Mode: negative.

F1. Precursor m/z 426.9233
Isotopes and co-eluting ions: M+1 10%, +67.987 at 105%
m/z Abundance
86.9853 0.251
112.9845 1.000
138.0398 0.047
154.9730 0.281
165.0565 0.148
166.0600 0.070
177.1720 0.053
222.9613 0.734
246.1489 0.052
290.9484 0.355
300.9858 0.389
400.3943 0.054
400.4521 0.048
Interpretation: Reads as inorganic or metal-containing ion. (p = 0.80). Retention 10.7 min. Collision energy 40.

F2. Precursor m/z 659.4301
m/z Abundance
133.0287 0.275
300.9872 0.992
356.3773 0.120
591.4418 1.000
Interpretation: Tentative composition C40H60NaO6-. Another ion of the same compound would help confirm this. The spectrum may be mixed. Retention 10.7 min. Collision energy 40.

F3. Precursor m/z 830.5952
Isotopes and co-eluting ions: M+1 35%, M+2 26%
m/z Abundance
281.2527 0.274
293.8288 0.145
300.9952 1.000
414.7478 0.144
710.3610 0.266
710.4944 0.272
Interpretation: Tentative composition C45H85NO10P-. A better scan would help confirm this. Retention 10.7 min. Collision energy 40.

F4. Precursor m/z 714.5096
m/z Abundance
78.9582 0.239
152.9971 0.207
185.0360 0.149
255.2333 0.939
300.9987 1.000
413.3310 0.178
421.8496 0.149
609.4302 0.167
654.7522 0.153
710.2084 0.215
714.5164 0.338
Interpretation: Tentative composition C39H73NO8P-. The spectrum may be mixed. Retention 10.7 min. Collision energy 40.

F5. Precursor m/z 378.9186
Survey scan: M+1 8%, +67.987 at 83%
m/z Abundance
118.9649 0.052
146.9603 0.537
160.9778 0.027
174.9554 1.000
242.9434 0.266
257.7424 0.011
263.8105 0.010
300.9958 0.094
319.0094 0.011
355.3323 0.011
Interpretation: Reads as inorganic or metal-containing ion. (p = 0.80). Retention 10.8 min. Collision energy 40.

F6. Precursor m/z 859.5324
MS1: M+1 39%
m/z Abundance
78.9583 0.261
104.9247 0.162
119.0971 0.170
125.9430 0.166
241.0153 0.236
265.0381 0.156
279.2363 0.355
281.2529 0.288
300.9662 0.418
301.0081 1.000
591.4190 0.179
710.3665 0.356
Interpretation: Ion C45H80O13P-, likely [M-H]- of C45H81O13P; structure open. Some main peaks are unassigned, so the spectrum may be mixed. Retention 10.8 min. Collision energy 40.

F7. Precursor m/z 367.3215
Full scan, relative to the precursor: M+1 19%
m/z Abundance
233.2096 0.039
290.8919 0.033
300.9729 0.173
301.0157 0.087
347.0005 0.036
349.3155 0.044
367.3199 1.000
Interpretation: Tentative composition C23H43O3-. Retention 10.8 min. Collision energy 40.

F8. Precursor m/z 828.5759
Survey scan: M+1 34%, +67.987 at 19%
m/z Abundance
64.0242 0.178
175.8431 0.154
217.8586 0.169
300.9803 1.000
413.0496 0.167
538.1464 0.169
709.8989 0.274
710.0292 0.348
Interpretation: Tentative composition C45H83NO10P-. Some main peaks are unassigned, so the spectrum may be mixed. Retention 10.8 min. Collision energy 40.

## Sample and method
Organism or sample type: Triticum aestivum
Mass spectrometer: Thermo Q Exactive HF-X Orbitrap
Study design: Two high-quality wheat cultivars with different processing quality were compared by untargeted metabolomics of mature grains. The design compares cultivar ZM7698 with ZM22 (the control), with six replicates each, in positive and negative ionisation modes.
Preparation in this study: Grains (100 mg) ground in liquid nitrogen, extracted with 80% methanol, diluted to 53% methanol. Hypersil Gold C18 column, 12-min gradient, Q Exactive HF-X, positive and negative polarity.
Extract: 80% methanol
Material: grain
Strain: Zhengmai 7698
Method: negative polarity, C18
Dataset: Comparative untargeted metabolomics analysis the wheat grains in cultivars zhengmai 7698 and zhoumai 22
